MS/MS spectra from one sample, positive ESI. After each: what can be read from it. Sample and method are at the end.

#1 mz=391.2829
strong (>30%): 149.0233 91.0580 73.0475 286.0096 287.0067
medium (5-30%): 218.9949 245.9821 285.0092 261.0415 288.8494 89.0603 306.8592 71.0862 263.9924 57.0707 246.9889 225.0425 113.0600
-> Small ions: 113.0600 C6H9O2+, 89.0603 C4H9O2+, 71.0862 C5H11+, 57.0707 C4H9+. Formula: undetermined. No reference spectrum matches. RT = 486 s

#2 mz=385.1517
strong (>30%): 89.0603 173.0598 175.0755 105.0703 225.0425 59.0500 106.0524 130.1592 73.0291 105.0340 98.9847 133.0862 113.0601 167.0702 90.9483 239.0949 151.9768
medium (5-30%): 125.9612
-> Small ions: 133.0862 C6H13O3+, 130.1592 C8H20N+, 113.0601 C6H9O2+, 105.0703 C8H9+, 89.0603 C4H9O2+, 73.0291 C3H5O2+, 59.0500 C3H7O+. Formula: undetermined. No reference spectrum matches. RT = 493 s

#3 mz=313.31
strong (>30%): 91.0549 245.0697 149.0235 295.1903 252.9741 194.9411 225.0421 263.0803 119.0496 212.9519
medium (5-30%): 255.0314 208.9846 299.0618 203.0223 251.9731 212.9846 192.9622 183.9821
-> Small ions: 91.0549 C7H7+. Formula: undetermined. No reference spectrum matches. RT = 497 s

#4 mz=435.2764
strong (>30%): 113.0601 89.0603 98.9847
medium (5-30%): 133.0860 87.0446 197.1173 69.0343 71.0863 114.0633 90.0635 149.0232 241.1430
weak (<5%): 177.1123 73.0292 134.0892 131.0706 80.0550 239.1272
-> Small ions: 113.0601 C6H9O2+, 89.0603 C4H9O2+, 87.0446 C4H7O2+, 71.0863 C5H11+, 69.0343 C4H5O+. Formula: undetermined. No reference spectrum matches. RT = 488 s

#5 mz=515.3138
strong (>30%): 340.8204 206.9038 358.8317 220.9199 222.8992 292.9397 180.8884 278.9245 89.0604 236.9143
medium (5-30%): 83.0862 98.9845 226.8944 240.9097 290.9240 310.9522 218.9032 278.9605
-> Small ions: 89.0604 C4H9O2+, 83.0862 C6H11+. Formula: undetermined. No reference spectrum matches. RT = 498 s

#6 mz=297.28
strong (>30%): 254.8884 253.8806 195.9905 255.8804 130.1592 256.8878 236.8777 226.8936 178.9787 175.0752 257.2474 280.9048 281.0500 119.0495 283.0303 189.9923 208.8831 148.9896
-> Formula: undetermined. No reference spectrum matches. RT = 492 s

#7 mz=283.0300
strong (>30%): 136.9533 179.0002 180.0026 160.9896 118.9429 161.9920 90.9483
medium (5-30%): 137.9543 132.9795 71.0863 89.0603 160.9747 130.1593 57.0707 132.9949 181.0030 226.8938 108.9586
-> Small ions: 71.0863 C5H11+, 57.0707 C4H9+. Formula: undetermined. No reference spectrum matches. RT = 497 s

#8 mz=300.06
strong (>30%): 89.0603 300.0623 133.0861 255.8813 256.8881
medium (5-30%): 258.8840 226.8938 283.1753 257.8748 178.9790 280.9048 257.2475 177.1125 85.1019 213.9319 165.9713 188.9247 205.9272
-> Small ions: 89.0603 C4H9O2+, 85.1019 C6H13+. Formula: undetermined. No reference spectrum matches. RT = 493 s

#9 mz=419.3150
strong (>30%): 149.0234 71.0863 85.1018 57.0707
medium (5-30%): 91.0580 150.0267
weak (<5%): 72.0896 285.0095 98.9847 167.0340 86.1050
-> Small ions: 85.1018 C6H13+, 71.0863 C5H11+. Formula: undetermined. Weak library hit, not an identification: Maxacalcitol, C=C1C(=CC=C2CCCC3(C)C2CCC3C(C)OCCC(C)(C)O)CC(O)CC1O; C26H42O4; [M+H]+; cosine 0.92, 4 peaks. RT = 496 s

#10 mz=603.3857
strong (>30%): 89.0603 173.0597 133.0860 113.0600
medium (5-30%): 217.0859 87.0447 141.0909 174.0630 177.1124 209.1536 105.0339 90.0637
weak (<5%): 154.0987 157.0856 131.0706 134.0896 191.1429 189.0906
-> Small ions: 113.0600 C6H9O2+, 89.0603 C4H9O2+, 87.0447 C4H7O2+. Formula: undetermined. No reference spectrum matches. RT = 501 s

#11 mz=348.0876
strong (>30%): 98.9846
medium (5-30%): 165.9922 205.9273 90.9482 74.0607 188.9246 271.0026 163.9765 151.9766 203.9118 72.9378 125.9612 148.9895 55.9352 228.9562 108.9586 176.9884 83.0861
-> Probably not a sample metabolite as such: iron adduct ion, FeC14H23NO4Na+. Confidence 0.78. RT = 488 s

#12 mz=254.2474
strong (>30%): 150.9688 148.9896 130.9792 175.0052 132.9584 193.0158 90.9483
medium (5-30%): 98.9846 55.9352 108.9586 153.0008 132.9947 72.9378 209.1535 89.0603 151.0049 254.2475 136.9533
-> Formula: undetermined. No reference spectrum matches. RT = 492 s

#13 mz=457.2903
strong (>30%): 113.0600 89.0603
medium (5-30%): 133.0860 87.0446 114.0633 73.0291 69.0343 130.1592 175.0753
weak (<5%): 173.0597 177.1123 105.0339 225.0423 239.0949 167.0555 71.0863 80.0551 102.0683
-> Small ions: 130.1592 C8H20N+, 113.0600 C6H9O2+, 89.0603 C4H9O2+, 87.0446 C4H7O2+, 73.0291 C3H5O2+, 69.0343 C4H5O+. Formula: undetermined. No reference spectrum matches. RT = 501 s

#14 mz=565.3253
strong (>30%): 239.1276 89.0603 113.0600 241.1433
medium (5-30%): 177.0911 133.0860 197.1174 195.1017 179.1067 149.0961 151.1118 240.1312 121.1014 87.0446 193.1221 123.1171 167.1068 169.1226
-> Small ions: 123.1171 C9H15+, 121.1014 C9H13+, 113.0600 C6H9O2+, 89.0603 C4H9O2+, 87.0446 C4H7O2+. Formula: undetermined. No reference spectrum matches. RT = 501 s

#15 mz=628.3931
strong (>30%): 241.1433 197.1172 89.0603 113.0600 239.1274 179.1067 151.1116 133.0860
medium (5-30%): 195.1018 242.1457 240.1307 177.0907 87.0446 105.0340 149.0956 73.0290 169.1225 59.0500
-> Small ions: 113.0600 C6H9O2+, 89.0603 C4H9O2+, 87.0446 C4H7O2+, 73.0290 C3H5O2+, 59.0500 C3H7O+. Formula: undetermined. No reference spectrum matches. RT = 495 s

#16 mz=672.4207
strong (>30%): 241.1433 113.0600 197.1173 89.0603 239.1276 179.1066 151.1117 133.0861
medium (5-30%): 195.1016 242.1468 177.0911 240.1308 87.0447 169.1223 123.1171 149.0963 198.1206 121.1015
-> Small ions: 123.1171 C9H15+, 121.1015 C9H13+, 113.0600 C6H9O2+, 89.0603 C4H9O2+, 87.0447 C4H7O2+. Formula: undetermined. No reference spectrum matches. RT = 501 s

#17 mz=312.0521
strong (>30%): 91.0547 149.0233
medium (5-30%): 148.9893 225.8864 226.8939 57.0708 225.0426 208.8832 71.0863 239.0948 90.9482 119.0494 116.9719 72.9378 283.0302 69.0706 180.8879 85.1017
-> Small ions: 91.0547 C7H7+, 85.1017 C6H13+, 71.0863 C5H11+, 69.0706 C5H9+. Formula: undetermined. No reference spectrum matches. RT = 486 s

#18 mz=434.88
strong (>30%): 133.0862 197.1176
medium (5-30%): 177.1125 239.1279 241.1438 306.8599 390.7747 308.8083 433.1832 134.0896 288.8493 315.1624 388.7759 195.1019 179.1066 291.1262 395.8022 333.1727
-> Small ions: 133.0862 C6H13O3+. Formula: undetermined. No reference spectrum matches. RT = 497 s

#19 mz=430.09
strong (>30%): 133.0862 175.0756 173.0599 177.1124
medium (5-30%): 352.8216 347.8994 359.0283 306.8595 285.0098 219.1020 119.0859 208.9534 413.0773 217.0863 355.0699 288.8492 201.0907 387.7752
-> Small ions: 133.0862 C6H13O3+, 119.0859 C9H11+. Formula: undetermined. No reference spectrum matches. RT = 492 s

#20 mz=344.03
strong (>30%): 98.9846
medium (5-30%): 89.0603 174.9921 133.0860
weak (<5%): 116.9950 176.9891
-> Small ions: 89.0603 C4H9O2+. Formula: undetermined. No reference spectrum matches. RT = 487 s

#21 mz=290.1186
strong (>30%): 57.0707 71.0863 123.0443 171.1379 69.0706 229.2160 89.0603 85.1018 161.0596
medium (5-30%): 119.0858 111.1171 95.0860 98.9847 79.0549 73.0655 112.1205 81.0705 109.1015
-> Small ions: 123.0443 C7H7O2+, 119.0858 C9H11+, 111.1171 C8H15+, 109.1015 C8H13+, 95.0860 C7H11+, 89.0603 C4H9O2+, 85.1018 C6H13+, 81.0705 C6H9+, 79.0549 C6H7+, 73.0655 C4H9O+, 71.0863 C5H11+, 69.0706 C5H9+, 57.0707 C4H9+. Formula: undetermined. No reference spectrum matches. RT = 499 s

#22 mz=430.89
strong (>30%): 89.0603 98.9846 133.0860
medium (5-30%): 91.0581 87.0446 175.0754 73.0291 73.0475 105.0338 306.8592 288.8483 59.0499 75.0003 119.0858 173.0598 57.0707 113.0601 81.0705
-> Small ions: 119.0858 C9H11+, 113.0601 C6H9O2+, 89.0603 C4H9O2+, 87.0446 C4H7O2+, 81.0705 C6H9+, 73.0291 C3H5O2+, 59.0499 C3H7O+, 57.0707 C4H9+. Formula: undetermined. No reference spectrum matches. RT = 487 s

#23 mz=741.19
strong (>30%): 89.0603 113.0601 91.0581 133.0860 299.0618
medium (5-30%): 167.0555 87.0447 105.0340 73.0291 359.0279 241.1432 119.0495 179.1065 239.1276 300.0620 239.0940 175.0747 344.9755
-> Small ions: 113.0601 C6H9O2+, 89.0603 C4H9O2+, 87.0447 C4H7O2+, 73.0291 C3H5O2+. Formula: undetermined. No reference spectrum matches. RT = 490 s

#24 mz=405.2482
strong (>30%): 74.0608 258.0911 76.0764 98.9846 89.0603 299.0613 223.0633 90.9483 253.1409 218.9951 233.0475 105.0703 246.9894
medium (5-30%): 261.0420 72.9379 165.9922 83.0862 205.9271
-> Small ions: 105.0703 C8H9+, 89.0603 C4H9O2+, 83.0862 C6H11+, 76.0764 C3H10NO+, 74.0608 C3H8NO+. Formula: undetermined. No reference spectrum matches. RT = 501 s

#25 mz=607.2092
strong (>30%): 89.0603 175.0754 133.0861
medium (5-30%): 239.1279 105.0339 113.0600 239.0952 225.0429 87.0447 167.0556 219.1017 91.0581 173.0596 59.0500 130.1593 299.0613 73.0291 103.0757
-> Small ions: 133.0861 C6H13O3+, 130.1593 C8H20N+, 113.0600 C6H9O2+, 103.0757 C5H11O2+, 89.0603 C4H9O2+, 87.0447 C4H7O2+, 73.0291 C3H5O2+, 59.0500 C3H7O+. Formula: undetermined. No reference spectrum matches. RT = 492 s

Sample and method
Organism or sample type: Theonella swinhoei
Instrument: Q Exactive
Preparation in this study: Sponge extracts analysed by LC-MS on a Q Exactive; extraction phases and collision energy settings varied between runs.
Dataset: Theonella swinhoei (white chemotype)
